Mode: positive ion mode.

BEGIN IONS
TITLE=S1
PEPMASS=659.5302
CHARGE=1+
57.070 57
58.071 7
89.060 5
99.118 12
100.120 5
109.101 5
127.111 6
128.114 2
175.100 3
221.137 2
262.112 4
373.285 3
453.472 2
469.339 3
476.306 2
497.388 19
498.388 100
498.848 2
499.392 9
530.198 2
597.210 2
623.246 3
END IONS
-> Tentative composition C37H72NO8+. What was isolated is the M+1 isotope of that ion. (p = 0.68). tR 16.6 min.

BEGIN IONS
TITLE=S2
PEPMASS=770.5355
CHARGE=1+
86.096 18 C5H12N+
108.081 100 C7H10N+
133.086 9
146.981 33
162.958 11
164.008 9
184.073 74 C5H15NO4P+
195.002 52
213.002 8
478.327 12 C24H49NO6P+
502.321 13
565.524 8 C36H69O4+
573.484 12
587.500 29
598.486 11
599.506 13 C39H67O4+ loss of C3H10NO5P
616.500 7
711.438 16
711.496 19 C40H72O8P+ loss of C2H5NO
721.471 8
727.474 16
756.549 12
END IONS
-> A weak lead: PC 34:4;O, C42H76NO9P, [M+H]+. (p = 0.65). tR 16.7 min.

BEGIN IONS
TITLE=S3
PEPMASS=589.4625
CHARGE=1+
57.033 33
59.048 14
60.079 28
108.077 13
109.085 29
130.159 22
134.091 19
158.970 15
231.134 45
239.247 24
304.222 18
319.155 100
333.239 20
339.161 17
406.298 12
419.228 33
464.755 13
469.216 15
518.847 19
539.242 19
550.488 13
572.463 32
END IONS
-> Formula: undetermined. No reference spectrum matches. tR 16.7 min.

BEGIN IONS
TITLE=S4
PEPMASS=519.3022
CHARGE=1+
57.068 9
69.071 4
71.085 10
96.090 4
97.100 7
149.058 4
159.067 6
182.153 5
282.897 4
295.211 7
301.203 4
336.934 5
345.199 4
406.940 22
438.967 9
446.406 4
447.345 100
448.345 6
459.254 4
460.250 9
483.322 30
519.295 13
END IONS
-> Precursor loses HCl to 483.322. Formula: undetermined. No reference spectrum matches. tR 16.7 min.

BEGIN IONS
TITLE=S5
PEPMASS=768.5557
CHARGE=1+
86.096 42 C5H12N+
100.114 9 C6H14N+
146.982 84
184.073 100 C5H15NO4P+
195.004 79 C5H8O6P+
563.515 10
571.471 13 C37H63O4+ loss of C6H16NO4P
572.469 13 C36H62NO4+ loss of C7H17O4P
573.485 8
575.505 14 C37H67O4+ loss of C6H12NO4P
597.486 26
627.534 20 C41H71O4+ loss of C2H8NO4P
695.460 9 C39H68O8P+ loss of C4H11N
697.473 17 C39H70O8P+ loss of C4H9N
698.484 13 C42H69NO5P+ loss of CH10O3
709.477 29 C40H70O8P+ loss of C3H9N
710.470 11 C39H69NO8P+ loss of C4H10
721.476 14
723.499 15 C41H72O8P+ loss of C2H7N
754.535 15 C42H77NO8P+ loss of CH2
756.555 37
768.562 31 C43H79NO8P+ (precursor)
END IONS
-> Tentative composition C43H79NO8P+. Class: Glycerophospholipids. (p = 0.75). tR 16.7 min.

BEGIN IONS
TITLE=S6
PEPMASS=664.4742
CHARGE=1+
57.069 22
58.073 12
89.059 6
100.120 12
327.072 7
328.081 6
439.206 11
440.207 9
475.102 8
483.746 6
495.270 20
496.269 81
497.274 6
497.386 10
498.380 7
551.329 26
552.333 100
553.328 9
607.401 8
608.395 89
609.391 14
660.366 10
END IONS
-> Formula: undetermined. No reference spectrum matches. tR 17.0 min.

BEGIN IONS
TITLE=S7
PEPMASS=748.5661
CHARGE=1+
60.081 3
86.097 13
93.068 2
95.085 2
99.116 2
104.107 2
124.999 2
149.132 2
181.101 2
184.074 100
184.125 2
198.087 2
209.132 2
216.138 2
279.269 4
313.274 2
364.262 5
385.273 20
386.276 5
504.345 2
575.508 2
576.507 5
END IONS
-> Formula candidates: C44H79NO6P+ 0.22. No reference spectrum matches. tR 17.0 min.

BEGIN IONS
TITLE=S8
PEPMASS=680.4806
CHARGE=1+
57.069 5 C4H9+
147.080 11 C10H11O+
185.076 4
185.168 7
336.997 9
343.220 7
439.201 5 C26H32O4P+
480.849 4
495.269 31 C30H40O4P+ loss of C12H27N
502.324 5
512.251 6
521.079 5
551.333 62 C34H48O4P+ loss of C8H19N
552.336 10
559.030 8
607.391 100 C38H56O4P+ loss of C4H11N
613.339 5
632.938 6
637.777 5
663.454 98 C42H64O4P+ loss of NH3
664.458 11
665.378 7
END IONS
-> [M+NH4]+ of C42H63O4P; best candidate, uncertain: Tris(2,4-di-tert-butylphenyl)phosphate, CC(C)(C)c1ccc(OP(=O)(Oc2ccc(C(C)(C)C)cc2C(C)(C)C)Oc2ccc(C(C)(C)C)cc2C(C)(C)C)c(C(C)(C)C)c1. Class: Organic phosphoric acids and derivatives. (p = 0.69). tR 17.0 min.
Chance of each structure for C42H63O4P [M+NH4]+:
- Tris(2,4-di-tert-butylphenyl)phosphate, CC(C)(C)c1ccc(OP(=O)(Oc2ccc(C(C)(C)C)cc2C(C)(C)C)Oc2ccc(C(C)(C)C)cc2C(C)(C)C)c(C(C)(C)C)c1, p=0.69
- tris(3,5-ditert-butylphenyl) phosphate, CC(C)(C)c1cc(OP(=O)(Oc2cc(C(C)(C)C)cc(C(C)(C)C)c2)Oc2cc(C(C)(C)C)cc(C(C)(C)C)c2)cc(C(C)(C)C)c1, p=0.04
- none of these, p=0.27

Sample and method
Instrument: 6545 Q-TOF LC/MS
Study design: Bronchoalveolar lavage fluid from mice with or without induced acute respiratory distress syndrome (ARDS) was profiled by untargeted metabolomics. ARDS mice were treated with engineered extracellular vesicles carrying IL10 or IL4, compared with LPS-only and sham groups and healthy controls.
Sample metadata: run type: blank
Study: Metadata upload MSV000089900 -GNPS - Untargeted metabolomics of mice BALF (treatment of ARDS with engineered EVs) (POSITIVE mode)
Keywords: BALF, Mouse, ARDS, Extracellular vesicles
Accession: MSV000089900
